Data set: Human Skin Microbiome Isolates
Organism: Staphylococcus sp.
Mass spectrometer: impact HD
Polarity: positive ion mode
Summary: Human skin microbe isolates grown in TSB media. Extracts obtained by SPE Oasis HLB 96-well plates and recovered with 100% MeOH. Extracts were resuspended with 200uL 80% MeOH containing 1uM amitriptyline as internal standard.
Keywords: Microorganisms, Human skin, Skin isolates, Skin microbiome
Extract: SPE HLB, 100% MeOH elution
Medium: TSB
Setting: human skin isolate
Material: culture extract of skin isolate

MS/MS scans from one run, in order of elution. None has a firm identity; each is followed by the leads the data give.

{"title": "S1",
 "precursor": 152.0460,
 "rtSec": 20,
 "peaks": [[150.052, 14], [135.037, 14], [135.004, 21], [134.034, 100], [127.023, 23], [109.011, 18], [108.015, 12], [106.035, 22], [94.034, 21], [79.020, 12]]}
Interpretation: C6H6N3O2+; most likely C6H5N3O2 as [M+H]+. No structure assigned. Some main peaks are unassigned, so the spectrum may be mixed.

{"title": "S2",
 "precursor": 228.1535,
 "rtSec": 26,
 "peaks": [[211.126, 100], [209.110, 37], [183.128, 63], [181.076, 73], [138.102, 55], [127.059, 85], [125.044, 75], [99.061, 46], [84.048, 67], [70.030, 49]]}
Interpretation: Neutral losses: NH3 to 211.126. No confident formula. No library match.

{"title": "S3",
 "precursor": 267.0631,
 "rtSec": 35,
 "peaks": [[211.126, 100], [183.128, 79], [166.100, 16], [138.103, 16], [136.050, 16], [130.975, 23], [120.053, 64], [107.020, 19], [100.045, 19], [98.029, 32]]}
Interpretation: No confident formula. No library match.

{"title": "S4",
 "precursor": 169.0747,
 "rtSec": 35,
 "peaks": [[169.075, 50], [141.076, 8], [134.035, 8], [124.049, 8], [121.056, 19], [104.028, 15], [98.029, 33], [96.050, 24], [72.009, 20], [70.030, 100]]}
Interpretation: No confident formula. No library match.

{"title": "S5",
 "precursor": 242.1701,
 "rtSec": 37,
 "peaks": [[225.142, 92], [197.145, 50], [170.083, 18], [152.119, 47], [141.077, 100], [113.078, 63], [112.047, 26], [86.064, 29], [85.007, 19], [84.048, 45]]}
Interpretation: Neutral losses: NH3 to 225.142. Fragments with one fitting formula: 141.077 C5H9N4O+. No confident formula. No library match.

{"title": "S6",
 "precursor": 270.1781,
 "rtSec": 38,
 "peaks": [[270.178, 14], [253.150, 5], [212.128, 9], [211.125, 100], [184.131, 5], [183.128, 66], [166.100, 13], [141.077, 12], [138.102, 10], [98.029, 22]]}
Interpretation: No confident formula. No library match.

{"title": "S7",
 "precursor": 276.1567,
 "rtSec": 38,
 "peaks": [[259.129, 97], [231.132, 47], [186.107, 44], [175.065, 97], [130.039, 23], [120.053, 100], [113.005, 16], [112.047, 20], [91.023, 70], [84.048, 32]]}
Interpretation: Neutral losses: NH3 to 259.129. No confident formula. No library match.

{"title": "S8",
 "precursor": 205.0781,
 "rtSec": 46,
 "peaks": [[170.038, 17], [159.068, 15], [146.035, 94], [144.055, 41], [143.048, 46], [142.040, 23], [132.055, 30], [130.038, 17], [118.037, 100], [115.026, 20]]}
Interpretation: No confident formula. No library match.

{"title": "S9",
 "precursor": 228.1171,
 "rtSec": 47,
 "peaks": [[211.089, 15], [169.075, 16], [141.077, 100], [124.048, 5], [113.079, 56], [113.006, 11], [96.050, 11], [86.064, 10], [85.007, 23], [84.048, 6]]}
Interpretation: Neutral losses: NH3 to 211.089. No confident formula. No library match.

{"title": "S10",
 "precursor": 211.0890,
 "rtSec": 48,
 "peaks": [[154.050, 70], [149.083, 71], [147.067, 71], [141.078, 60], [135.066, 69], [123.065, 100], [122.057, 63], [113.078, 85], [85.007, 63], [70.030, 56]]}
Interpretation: Fragments with one fitting formula: 149.083 C7H9N4+, 135.066 C6H7N4+. No confident formula. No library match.

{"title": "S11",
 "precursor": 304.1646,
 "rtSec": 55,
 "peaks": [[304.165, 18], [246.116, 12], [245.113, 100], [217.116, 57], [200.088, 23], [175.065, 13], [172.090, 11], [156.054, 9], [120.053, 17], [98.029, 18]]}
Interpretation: Probably not a sample metabolite as such: magnesium adduct ion, MgC14H29O3Cl+. Estimated probability 0.91.

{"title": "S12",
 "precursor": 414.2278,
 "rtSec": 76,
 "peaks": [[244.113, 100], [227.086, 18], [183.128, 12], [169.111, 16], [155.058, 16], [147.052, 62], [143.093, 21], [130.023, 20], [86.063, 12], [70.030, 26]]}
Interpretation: Probably not a sample metabolite as such: magnesium adduct ion, MgC18H36N3O4S+. Estimated probability 0.63.

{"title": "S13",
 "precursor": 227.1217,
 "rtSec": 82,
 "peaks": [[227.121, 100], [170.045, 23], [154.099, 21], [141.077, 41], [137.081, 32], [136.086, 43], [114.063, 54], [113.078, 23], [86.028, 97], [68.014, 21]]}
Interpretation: The ion at 114.063 would be the monomer if this is a proton-bound dimer. No confident formula. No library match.

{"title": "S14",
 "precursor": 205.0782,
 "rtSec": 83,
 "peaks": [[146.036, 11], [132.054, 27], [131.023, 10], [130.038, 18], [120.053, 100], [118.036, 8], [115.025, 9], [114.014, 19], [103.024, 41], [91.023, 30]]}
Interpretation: Neutral losses: C3H9NO2 to 114.014. No confident formula. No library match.

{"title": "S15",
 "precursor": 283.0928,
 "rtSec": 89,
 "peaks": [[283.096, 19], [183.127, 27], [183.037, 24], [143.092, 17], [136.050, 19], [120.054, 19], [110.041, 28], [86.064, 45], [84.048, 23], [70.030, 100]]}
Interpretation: Fragments with one fitting formula: 143.092 C5H11N4O+. No confident formula. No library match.

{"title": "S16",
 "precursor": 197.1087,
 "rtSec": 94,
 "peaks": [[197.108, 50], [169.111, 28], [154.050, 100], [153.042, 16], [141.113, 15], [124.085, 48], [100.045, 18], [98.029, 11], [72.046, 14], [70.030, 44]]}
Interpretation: No confident formula. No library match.

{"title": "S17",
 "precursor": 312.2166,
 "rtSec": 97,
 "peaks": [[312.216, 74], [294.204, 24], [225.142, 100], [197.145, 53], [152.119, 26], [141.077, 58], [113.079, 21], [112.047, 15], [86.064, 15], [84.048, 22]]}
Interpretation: Neutral losses: H2O to 294.204. No confident formula. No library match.

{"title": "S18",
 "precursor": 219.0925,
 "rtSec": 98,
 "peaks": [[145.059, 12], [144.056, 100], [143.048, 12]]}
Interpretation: Likely inorganic or metal-containing ion. This scan alone may not settle the call. Estimated probability 0.64.

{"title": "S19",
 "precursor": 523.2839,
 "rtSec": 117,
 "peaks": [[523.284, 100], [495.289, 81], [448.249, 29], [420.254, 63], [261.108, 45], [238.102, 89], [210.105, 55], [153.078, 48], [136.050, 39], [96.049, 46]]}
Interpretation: Neutral losses: CO to 495.289. No confident formula. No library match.

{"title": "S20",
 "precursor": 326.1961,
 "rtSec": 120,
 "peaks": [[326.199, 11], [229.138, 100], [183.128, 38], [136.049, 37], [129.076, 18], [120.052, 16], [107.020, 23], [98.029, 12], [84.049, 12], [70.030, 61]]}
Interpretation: No confident formula. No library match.

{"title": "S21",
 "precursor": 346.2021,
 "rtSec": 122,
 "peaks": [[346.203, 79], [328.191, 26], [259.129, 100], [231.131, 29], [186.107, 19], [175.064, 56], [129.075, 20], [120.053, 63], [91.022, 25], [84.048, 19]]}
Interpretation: Neutral losses: H2O to 328.191. No confident formula. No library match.

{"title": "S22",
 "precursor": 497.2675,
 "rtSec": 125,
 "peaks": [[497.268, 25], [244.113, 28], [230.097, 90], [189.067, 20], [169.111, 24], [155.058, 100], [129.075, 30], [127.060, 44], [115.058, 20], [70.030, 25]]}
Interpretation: No confident formula. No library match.

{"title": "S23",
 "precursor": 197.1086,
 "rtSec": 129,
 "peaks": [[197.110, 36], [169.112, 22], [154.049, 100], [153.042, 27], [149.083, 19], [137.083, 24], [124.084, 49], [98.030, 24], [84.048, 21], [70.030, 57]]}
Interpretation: No confident formula. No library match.

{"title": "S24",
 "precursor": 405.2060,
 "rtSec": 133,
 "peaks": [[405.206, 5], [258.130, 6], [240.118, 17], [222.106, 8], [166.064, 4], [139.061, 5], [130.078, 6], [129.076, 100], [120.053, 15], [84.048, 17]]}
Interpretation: Probably not a sample metabolite as such: magnesium adduct ion, MgC14H34N2O8Na+. Estimated probability 0.58.

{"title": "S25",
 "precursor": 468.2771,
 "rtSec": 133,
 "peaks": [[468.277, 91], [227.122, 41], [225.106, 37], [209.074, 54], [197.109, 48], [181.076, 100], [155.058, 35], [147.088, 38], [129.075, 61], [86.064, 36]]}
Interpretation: No confident formula. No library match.

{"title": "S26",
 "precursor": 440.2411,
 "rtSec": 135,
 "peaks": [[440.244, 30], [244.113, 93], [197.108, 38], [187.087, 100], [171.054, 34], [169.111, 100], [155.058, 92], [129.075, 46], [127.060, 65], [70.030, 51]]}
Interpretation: No confident formula. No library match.

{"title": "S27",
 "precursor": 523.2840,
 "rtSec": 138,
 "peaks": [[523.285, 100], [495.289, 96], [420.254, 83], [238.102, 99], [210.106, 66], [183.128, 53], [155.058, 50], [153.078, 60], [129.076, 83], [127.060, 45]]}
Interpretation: Neutral losses: CO to 495.289. No confident formula. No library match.

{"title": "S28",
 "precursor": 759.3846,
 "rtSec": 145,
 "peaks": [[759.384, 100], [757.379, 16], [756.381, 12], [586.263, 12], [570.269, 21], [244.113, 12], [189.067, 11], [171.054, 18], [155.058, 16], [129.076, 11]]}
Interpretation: No confident formula. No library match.

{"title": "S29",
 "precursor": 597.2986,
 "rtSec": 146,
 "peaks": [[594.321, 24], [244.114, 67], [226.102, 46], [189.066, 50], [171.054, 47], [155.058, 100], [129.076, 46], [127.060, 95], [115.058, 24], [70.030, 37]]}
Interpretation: No confident formula. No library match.

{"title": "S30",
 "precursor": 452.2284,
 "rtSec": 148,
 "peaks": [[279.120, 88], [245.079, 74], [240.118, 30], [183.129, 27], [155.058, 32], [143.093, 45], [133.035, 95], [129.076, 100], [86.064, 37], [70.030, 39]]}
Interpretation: Fragments with one fitting formula: 143.093 C5H11N4O+. No confident formula. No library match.

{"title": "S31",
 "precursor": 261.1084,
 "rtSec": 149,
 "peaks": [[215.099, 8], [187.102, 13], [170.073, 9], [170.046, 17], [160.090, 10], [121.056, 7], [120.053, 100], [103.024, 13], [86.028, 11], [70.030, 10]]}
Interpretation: Candidate ion formulas, none certain: C10H17N2O6+ (27% of fragment height). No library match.

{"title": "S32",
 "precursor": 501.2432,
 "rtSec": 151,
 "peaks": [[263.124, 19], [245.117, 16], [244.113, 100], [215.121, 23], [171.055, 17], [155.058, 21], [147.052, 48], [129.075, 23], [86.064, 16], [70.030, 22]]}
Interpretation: No confident formula. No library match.

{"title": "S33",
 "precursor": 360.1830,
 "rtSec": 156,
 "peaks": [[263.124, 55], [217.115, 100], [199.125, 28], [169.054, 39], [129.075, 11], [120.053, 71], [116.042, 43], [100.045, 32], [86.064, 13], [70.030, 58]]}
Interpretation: No confident formula. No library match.

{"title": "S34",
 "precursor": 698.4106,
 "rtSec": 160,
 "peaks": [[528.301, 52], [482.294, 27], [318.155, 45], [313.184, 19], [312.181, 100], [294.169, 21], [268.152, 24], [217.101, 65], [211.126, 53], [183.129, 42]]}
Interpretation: No confident formula. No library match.
